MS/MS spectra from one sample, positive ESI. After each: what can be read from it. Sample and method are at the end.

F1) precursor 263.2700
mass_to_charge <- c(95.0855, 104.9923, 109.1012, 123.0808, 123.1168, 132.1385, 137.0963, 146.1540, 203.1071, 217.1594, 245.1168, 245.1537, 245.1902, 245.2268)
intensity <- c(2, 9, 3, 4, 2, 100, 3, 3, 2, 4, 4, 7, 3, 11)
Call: Ion formula probably C14H35N2O2+. Retention 10.6 min.
Peak formulas, by exact mass: 132.1385 C7H18NO+

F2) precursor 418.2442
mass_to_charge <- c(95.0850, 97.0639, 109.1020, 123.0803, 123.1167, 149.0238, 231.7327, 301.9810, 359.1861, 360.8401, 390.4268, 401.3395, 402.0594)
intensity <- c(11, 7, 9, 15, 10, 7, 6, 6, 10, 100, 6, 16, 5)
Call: By mass alone: 123.1167 C9H15+, 123.0803 C8H11O+, 95.0850 C7H11+. No formula scored well. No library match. Retention 10.5 min.

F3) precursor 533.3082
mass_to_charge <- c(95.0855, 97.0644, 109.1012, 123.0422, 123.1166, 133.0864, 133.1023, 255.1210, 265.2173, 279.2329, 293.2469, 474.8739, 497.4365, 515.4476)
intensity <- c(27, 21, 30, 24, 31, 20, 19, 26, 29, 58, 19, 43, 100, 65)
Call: Ion formula probably C30H45O8+. A better scan would help confirm this. Retention 10.5 min.

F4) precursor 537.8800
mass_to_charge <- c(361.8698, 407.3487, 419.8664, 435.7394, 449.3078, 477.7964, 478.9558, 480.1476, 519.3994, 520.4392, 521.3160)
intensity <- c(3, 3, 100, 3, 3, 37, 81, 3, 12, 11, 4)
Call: Reads as inorganic or metal-containing ion. A better scan would help confirm this. Retention 10.7 min.

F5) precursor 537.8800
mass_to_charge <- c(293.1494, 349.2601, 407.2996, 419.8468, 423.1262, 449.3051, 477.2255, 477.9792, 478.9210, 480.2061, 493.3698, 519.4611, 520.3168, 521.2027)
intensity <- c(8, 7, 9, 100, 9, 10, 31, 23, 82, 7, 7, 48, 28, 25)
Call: Reads as inorganic or metal-containing ion. A better scan would help confirm this. Retention 10.5 min.

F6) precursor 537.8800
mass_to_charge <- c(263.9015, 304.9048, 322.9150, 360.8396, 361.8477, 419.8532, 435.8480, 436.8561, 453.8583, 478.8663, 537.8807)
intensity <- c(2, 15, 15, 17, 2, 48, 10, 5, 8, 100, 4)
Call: Reads as inorganic or metal-containing ion. Retention 10.5 min.

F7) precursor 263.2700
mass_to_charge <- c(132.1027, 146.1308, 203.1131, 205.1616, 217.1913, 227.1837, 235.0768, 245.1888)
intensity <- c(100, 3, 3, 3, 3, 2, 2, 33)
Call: Ion formula probably C14H35N2O2+. A better scan would help confirm this. Retention 10.6 min.
Peak formulas, by exact mass: 132.1027 C6H14NO2+

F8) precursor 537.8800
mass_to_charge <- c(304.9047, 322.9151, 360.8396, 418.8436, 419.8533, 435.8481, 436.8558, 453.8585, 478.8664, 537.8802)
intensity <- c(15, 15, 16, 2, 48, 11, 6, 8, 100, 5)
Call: Reads as inorganic or metal-containing ion. Retention 10.6 min.

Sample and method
MS platform: LTQ Velos ETD
Preparation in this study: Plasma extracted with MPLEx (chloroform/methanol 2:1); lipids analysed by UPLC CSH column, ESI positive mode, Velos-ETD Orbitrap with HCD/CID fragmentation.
Method: LC-MS/MS lipidomics, positive mode
Run type: pooled QC
Dataset: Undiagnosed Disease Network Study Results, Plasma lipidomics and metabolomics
